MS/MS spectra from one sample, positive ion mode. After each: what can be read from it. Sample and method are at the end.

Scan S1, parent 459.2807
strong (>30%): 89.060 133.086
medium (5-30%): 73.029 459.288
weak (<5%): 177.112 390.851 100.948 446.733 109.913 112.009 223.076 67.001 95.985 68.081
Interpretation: Likely decaethylene glycol, OCCOCCOCCOCCOCCOCCOCCOCCOCCOCCO (C20H42O11, [M+H]+). RT 6.9 min.
Assigned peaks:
m/z 177.112 C8H17O4+
m/z 133.086 C6H13O3+
m/z 89.060 C4H9O2+
m/z 73.029 C3H5O2+
Candidates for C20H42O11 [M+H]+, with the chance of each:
decaethylene glycol, OCCOCCOCCOCCOCCOCCOCCOCCOCCOCCO (89%)
not listed (11%)

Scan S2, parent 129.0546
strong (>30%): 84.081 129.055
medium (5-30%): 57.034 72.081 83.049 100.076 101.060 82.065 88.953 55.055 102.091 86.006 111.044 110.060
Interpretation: Neutral losses: CO to 101.060, CH2O2 to 83.049, C2H2O3 to 55.055. Fragments with one fitting formula: 111.044 C6H7O2+, 101.060 C5H9O2+, 83.049 C5H7O+, 57.034 C3H5O+, 55.055 C4H7+. Formula: undetermined. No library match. RT 7.0 min.

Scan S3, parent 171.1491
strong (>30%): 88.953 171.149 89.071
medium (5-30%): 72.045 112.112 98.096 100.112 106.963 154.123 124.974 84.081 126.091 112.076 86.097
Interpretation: Likely formula C9H18N2O ([M+H]+, ion C9H19N2O+). RT 6.9 min.
Assigned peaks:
m/z 171.149 C9H19N2O+ (precursor)
m/z 154.123 C9H16NO+ (NH3 lost)
m/z 126.091 C7H12NO+ (C2H7N lost)
m/z 112.112 C7H14N+ (C2H5NO lost)
m/z 112.076 C6H10NO+ (C3H9N lost)
m/z 100.112 C6H14N+ (C3H5NO lost)
m/z 98.096 C6H12N+ (C3H7NO lost)
m/z 89.071 C3H9N2O+ (C6H10 lost)
m/z 86.097 C5H12N+ (C4H7NO lost)
m/z 84.081 C5H10N+ (C4H9NO lost)
m/z 72.045 C3H6NO+ (C6H13N lost)

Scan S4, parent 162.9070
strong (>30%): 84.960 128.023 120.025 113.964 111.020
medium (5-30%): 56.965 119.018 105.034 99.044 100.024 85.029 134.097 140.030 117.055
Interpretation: Formula: undetermined. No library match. RT 7.0 min.

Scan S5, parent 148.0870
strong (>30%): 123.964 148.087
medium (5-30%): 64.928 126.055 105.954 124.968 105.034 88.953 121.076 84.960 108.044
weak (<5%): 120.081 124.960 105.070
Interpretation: Tentative composition C8H10N3+. This scan alone may not settle the call. Some main peaks are unassigned, so the spectrum may be mixed. RT 6.9 min.

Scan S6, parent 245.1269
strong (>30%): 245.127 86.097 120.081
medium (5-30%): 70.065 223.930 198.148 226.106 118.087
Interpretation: [M+H]+ of C14H16N2O2; a weak lead is cyclo(L-Phe-D-Pro), O=C1NC(Cc2ccccc2)C(=O)N2CCCC12 or something close to it. This scan alone may not settle the call. RT 7.0 min.
Assigned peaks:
m/z 245.127 C14H17N2O2+ (precursor)
m/z 120.081 C8H10N+
m/z 118.087 C5H12NO2+
m/z 86.097 C5H12N+
m/z 70.065 C4H8N+
Candidates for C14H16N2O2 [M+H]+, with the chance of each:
cyclo(L-Phe-D-Pro), O=C1NC(Cc2ccccc2)C(=O)N2CCCC12 (32%)
not listed (68%)

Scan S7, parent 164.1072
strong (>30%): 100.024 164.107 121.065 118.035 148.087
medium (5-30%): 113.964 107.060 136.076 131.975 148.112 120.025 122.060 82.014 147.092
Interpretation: Tentative composition C10H14NO+. This scan alone may not settle the call. RT 7.0 min.

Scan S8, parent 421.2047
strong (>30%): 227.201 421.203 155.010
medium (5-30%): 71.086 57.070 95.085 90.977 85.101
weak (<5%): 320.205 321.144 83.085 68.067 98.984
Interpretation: Likely formula C17H34O10 ([M+Na]+, ion C17H34NaO10+). Another ion of the same compound would help confirm this. RT 7.0 min.
Assigned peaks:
m/z 421.203 C17H34NaO10+ (precursor)
m/z 227.201 C14H27O2+
m/z 95.085 C7H11+
m/z 85.101 C6H13+
m/z 83.085 C6H11+
m/z 71.086 C5H11+
m/z 57.070 C4H9+

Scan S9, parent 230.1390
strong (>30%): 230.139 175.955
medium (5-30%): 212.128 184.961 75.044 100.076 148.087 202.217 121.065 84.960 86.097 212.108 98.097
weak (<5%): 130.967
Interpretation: Tentative composition C11H20NO4+. This scan alone may not settle the call. RT 6.9 min.

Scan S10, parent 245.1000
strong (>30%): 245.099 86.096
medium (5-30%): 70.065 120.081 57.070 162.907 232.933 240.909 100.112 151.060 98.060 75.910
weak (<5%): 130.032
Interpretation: Fragments with one fitting formula: 120.081 C8H10N+, 98.060 C5H8NO+, 86.096 C5H12N+, 70.065 C4H8N+, 57.070 C4H9+. Commonly read as 120.081 (phenylalanine immonium), 86.096 (leucine or isoleucine immonium), 70.065 (proline immonium), though other structures fit. Formula: undetermined. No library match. RT 7.0 min.

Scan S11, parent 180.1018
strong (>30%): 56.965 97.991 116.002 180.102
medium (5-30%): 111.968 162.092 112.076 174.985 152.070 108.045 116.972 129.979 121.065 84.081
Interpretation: Likely formula C10H13NO2 ([M+H]+, ion C10H14NO2+). Some main peaks are unassigned, so the spectrum may be mixed. RT 6.9 min.

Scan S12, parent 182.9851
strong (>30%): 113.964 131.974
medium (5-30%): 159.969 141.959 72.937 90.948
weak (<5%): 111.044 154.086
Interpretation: Likely inorganic or metal-containing ion. RT 6.9 min.

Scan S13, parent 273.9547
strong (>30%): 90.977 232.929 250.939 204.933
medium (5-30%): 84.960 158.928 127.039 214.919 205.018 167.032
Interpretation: Likely inorganic or metal-containing ion. RT 6.9 min.

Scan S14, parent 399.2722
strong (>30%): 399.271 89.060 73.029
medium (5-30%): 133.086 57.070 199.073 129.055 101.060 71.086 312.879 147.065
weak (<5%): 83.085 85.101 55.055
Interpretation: Tentative composition C20H40NaO6+. This scan alone may not settle the call. RT 7.0 min.
Assigned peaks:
m/z 399.271 C20H40NaO6+ (precursor)
m/z 147.065 C6H11O4+
m/z 133.086 C6H13O3+
m/z 129.055 C6H9O3+
m/z 101.060 C5H9O2+
m/z 89.060 C4H9O2+
m/z 85.101 C6H13+
m/z 83.085 C6H11+
m/z 73.029 C3H5O2+
m/z 71.086 C5H11+
m/z 57.070 C4H9+
m/z 55.055 C4H7+

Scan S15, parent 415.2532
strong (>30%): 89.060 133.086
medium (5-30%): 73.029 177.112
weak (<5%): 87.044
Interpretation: Tentatively Nonaethylene glycol, OCCOCCOCCOCCOCCOCCOCCOCCOCCO (C18H38O10, [M+H]+). Class: Organooxygen compounds. RT 6.8 min.
Assigned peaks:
m/z 177.112 C8H17O4+
m/z 133.086 C6H13O3+
m/z 89.060 C4H9O2+
m/z 73.029 C3H5O2+
Candidates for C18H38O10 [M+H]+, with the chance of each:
Nonaethylene glycol, OCCOCCOCCOCCOCCOCCOCCOCCOCCO (60%)
not listed (40%)

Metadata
Instrument: Q Exactive
Study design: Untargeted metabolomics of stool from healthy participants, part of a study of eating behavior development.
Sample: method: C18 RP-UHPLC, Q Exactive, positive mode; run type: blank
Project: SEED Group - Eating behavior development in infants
Keywords: Metabolomics
